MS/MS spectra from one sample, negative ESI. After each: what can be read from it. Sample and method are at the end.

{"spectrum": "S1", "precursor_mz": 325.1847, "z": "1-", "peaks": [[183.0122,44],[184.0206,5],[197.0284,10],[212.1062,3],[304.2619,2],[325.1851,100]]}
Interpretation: Tentatively 4-dodecan-6-ylbenzenesulfonic acid, CCCCCCC(CCCCC)c1ccc(S(=O)(=O)O)cc1 or a related isomer (C18H30O3S, [M-H]-). Class: Benzene and substituted derivatives. Estimated probability 0.52. Retention time: 1.0 min. Collision energy 40.
Annotated peaks: 325.1851 = precursor | 197.0284 = C9H9O3S- | 184.0206 = C8H8O3S-• | 183.0122 = C8H7O3S-
Possible structures for C18H30O3S [M-H]- (probability): 4-dodecan-3-ylbenzenesulfonic acid, CCCCCCCCCC(CC)c1ccc(S(=O)(=O)O)cc1 0.30 | 4-dodecan-2-ylbenzenesulfonic acid, CCCCCCCCCCC(C)c1ccc(S(=O)(=O)O)cc1 0.09 | 4-dodecan-6-ylbenzenesulfonic acid, CCCCCCC(CCCCC)c1ccc(S(=O)(=O)O)cc1 0.03 | 4-(4,6,8-trimethylnonan-3-yl)benzenesulfonic acid, CCC(c1ccc(S(=O)(=O)O)cc1)C(C)CC(C)CC(C)C 0.03 | other 0.55

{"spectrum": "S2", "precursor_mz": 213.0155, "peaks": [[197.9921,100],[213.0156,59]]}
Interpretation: Likely formula C7H6N2O6 ([M-H]-, ion C7H5N2O6-). A better scan would help confirm this. Estimated probability 0.76. Retention time: 1.0 min. Collision energy 40.
Possible structures for C7H6N2O6 [M-H]- (probability): COc1cc([N+](=O)[O-])c(O)cc1[N+](=O)[O-] (in silico) 0.05 | 2-Methoxy-4,6-dinitrophenol, COc1cc([N+](=O)[O-])cc([N+](=O)[O-])c1O 0.04 | 3,5-dinitroguaiacol, COc1c(O)cc([N+](=O)[O-])cc1[N+](=O)[O-] 0.03 | other 0.88

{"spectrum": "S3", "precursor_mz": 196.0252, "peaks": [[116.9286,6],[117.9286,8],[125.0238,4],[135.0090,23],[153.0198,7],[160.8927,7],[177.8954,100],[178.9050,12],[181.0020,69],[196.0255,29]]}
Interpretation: Likely formula C8H7NO5 ([M-H]-, ion C8H6NO5-). The spectrum may be mixed. Retention time: 1.0 min. Collision energy 40.

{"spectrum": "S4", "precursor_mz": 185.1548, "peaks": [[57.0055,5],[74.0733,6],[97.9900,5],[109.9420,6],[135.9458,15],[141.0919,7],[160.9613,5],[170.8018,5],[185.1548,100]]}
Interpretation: Likely formula C11H22O2 ([M-H]-, ion C11H21O2-). Retention time: 1.0 min. Collision energy 40.

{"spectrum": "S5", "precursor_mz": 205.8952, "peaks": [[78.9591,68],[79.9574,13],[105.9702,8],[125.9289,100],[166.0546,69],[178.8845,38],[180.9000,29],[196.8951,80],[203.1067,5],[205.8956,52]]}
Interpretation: Likely inorganic or metal-containing ion. Estimated probability 0.80. Retention time: 1.0 min. Collision energy 40.

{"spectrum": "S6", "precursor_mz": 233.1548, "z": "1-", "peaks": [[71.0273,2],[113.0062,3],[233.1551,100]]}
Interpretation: Best ion formula, uncertain: C15H21O2-. A better scan would help confirm this. Retention time: 1.0 min. Collision energy 40.

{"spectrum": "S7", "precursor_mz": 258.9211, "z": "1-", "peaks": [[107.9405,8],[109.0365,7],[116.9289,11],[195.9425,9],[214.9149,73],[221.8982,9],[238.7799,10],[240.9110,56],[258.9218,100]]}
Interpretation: Likely inorganic or metal-containing ion. A better scan would help confirm this. Estimated probability 0.78. Retention time: 1.0 min. Collision energy 40.

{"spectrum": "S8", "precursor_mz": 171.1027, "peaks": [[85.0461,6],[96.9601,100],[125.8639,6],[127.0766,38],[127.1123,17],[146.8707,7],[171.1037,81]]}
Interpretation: Best ion formula, uncertain: C9H15O3-. This spectrum alone may not be enough to confirm it. The spectrum may be mixed. Retention time: 1.0 min. Collision energy 40.

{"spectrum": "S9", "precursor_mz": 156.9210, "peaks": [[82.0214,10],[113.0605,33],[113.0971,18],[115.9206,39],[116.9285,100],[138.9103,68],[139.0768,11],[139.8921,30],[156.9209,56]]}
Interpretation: Likely inorganic or metal-containing ion. Estimated probability 0.80. The spectrum may be mixed. Retention time: 1.0 min. Collision energy 40.

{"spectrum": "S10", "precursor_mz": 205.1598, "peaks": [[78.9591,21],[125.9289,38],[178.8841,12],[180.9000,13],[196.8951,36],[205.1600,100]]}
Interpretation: Best ion formula, uncertain: C14H21O-. This spectrum alone may not be enough to confirm it. Some main peaks are unassigned, so the spectrum may be mixed. Retention time: 1.0 min. Collision energy 40.

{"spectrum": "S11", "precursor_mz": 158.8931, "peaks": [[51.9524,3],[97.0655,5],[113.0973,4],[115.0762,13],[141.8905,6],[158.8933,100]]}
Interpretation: No formula scored well. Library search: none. Retention time: 1.0 min. Collision energy 40.

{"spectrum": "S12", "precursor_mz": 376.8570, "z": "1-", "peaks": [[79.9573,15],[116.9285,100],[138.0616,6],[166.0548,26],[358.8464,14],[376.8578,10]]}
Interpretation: Likely inorganic or metal-containing ion. Estimated probability 0.80. Retention time: 1.1 min. Collision energy 40.

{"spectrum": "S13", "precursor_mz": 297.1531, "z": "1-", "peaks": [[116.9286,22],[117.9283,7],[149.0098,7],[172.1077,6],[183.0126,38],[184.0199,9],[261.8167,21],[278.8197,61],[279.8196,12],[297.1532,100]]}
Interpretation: Best ion formula, uncertain: C16H25O3S-. This spectrum alone may not be enough to confirm it. The spectrum may be mixed. Retention time: 1.1 min. Collision energy 40.

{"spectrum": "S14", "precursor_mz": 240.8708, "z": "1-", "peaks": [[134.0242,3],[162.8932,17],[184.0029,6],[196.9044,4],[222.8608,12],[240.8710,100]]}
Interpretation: Likely inorganic or metal-containing ion. Estimated probability 0.65. The spectrum may be mixed. Retention time: 1.1 min. Collision energy 40.

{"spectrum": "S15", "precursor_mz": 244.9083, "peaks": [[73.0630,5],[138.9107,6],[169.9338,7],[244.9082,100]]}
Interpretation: Best ion formula, uncertain: C8Cl3N2O-. Retention time: 1.1 min. Collision energy 40.

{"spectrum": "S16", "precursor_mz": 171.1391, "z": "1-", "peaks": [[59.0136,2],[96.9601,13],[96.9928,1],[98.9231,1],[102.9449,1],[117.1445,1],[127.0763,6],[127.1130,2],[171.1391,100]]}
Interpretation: Likely formula C10H20O2 ([M-H]-, ion C10H19O2-). Retention time: 1.1 min. Collision energy 40.

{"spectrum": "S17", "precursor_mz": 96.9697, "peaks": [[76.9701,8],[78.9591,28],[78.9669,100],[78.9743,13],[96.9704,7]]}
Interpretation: Likely inorganic or metal-containing ion. Estimated probability 0.80. Retention time: 1.1 min. Collision energy 40.

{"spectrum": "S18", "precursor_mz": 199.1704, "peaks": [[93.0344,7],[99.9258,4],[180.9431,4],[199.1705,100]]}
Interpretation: Best ion formula, uncertain: C12H23O2-. Retention time: 1.1 min. Collision energy 40.

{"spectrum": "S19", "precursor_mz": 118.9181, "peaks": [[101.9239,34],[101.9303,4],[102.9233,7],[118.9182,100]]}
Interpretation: Likely inorganic or metal-containing ion. Estimated probability 0.80. The spectrum may be mixed. Retention time: 1.1 min. Collision energy 40.

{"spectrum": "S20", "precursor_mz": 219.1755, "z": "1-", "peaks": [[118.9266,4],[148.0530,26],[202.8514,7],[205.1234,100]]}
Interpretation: Best ion formula, uncertain: C15H23O-. Some main peaks are unassigned, so the spectrum may be mixed. Retention time: 1.1 min. Collision energy 40.

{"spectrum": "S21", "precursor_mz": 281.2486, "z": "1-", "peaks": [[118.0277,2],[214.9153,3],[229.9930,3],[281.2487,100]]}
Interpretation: Best ion formula, uncertain: C18H33O2-. Retention time: 1.1 min. Collision energy 40.

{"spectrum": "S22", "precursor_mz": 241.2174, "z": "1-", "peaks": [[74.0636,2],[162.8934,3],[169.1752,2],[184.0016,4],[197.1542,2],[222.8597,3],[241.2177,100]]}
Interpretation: Likely formula C15H30O2 ([M-H]-, ion C15H29O2-). Retention time: 1.1 min. Collision energy 40.

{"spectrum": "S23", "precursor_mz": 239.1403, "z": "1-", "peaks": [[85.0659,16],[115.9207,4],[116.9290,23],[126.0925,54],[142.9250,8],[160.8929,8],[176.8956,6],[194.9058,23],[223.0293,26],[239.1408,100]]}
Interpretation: No formula scored well. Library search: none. Retention time: 1.1 min. Collision energy 40.

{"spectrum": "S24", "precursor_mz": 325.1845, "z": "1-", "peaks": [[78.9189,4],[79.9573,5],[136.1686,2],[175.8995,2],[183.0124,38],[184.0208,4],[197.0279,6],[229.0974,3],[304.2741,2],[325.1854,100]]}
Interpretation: Tentatively 4-dodecan-6-ylbenzenesulfonic acid, CCCCCCC(CCCCC)c1ccc(S(=O)(=O)O)cc1 or a related isomer (C18H30O3S, [M-H]-). Class: Benzene and substituted derivatives. Estimated probability 0.51. Retention time: 1.1 min. Collision energy 40.
Annotated peaks: 325.1854 = precursor | 197.0279 = C9H9O3S- | 184.0208 = C8H8O3S-• | 183.0124 = C8H7O3S-
Possible structures for C18H30O3S [M-H]- (probability): 4-dodecan-3-ylbenzenesulfonic acid, CCCCCCCCCC(CC)c1ccc(S(=O)(=O)O)cc1 0.30 | 4-dodecan-2-ylbenzenesulfonic acid, CCCCCCCCCCC(C)c1ccc(S(=O)(=O)O)cc1 0.09 | 4-dodecan-6-ylbenzenesulfonic acid, CCCCCCC(CCCCC)c1ccc(S(=O)(=O)O)cc1 0.03 | 4-(4,6,8-trimethylnonan-3-yl)benzenesulfonic acid, CCC(c1ccc(S(=O)(=O)O)cc1)C(C)CC(C)CC(C)C 0.03 | other 0.55

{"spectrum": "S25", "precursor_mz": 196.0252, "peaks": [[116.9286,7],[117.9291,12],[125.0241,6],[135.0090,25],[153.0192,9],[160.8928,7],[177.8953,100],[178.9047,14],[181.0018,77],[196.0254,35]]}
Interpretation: Likely formula C8H7NO5 ([M-H]-, ion C8H6NO5-). The spectrum may be mixed. Retention time: 1.2 min. Collision energy 40.

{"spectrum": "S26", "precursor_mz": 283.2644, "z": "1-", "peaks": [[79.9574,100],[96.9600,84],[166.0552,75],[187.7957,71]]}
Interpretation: Best ion formula, uncertain: C18H35O2-. Some main peaks are unassigned, so the spectrum may be mixed. Retention time: 1.2 min. Collision energy 40.

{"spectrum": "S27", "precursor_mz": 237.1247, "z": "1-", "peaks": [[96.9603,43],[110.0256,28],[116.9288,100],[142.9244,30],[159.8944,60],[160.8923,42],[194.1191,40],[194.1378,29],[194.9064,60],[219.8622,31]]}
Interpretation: Likely formula C12H18N2O3 ([M-H]-, ion C12H17N2O3-). Some main peaks are unassigned, so the spectrum may be mixed. Retention time: 1.2 min. Collision energy 40.

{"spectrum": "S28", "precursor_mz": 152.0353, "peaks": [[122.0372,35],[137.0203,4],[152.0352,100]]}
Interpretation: Likely formula C7H7NO3 ([M-H]-, ion C7H6NO3-). Retention time: 1.2 min. Collision energy 40.

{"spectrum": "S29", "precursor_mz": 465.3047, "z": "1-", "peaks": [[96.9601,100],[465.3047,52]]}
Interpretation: [M-H]- of C27H46O4S; probably cholesterol sulfate, CC(C)CCCC(C)C1CCC2C3CC=C4CC(OS(=O)(=O)O)CCC4(C)C3CCC12C or a near isomer. Class: Steroids and steroid derivatives. Estimated probability 0.84. Retention time: 1.2 min. Collision energy 40.
Annotated peaks: 465.3047 = precursor | 96.9601 = HO4S-
Possible structures for C27H46O4S [M-H]- (probability): cholesterol sulfate, CC(C)CCCC(C)C1CCC2C3CC=C4CC(OS(=O)(=O)O)CCC4(C)C3CCC12C 0.48 | 5a-cholest-7-en-3b-ol sulfate, CC(C)CCCC(C)C1CCC2C3=CCC4CC(OS(=O)(=O)O)CCC4(C)C3CCC21C 0.05 | CC(CCC(C)(C)C)C1CCC2C3CC=C4CC(OS(=O)(=O)O)CCC4(C)C3CCC12C 0.03 | other 0.44

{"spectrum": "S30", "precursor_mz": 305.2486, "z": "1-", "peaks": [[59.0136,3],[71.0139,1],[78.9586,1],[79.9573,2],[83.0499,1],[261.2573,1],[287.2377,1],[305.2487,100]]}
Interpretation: Likely formula C20H34O2 ([M-H]-, ion C20H33O2-). Class: Fatty Acyls. Estimated probability 0.99. Retention time: 1.2 min. Collision energy 40.
Annotated peaks: 305.2487 = precursor | 287.2377 = C20H31O- (loss of H2O) | 83.0499 = C5H7O- | 71.0139 = C3H3O2- | 59.0136 = C2H3O2-

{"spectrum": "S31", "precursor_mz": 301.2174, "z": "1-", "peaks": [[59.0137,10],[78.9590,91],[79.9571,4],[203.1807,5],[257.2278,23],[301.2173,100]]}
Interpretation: Best ion formula, uncertain: C20H29O2-. Retention time: 1.2 min. Collision energy 40.

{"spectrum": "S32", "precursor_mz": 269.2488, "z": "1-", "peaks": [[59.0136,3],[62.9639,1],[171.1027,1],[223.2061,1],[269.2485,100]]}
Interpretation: Likely formula C17H34O2 ([M-H]-, ion C17H33O2-). Estimated probability 0.72. Retention time: 1.2 min. Collision energy 40.
Annotated peaks: 269.2485 = precursor | 223.2061 = C15H27O- (loss of C2H6O) | 59.0136 = C2H3O2-

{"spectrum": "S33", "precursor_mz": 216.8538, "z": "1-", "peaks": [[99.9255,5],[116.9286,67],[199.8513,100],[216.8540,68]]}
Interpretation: Likely inorganic or metal-containing ion. Estimated probability 0.80. Retention time: 1.2 min. Collision energy 40.

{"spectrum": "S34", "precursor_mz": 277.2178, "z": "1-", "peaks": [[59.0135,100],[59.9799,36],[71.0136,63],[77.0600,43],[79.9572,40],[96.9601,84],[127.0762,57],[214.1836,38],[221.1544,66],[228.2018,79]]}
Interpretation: Best ion formula, uncertain: C18H29O2-. Some main peaks are unassigned, so the spectrum may be mixed. Retention time: 1.2 min. Collision energy 40.

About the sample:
MS platform: Thermo Q Exactive HF-X Orbitrap
Preparation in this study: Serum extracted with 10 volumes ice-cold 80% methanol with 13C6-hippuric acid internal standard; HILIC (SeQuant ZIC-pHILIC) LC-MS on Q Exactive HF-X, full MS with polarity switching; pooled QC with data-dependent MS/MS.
Method: negative ion data-dependent MS/MS
Run type: pooled QC
This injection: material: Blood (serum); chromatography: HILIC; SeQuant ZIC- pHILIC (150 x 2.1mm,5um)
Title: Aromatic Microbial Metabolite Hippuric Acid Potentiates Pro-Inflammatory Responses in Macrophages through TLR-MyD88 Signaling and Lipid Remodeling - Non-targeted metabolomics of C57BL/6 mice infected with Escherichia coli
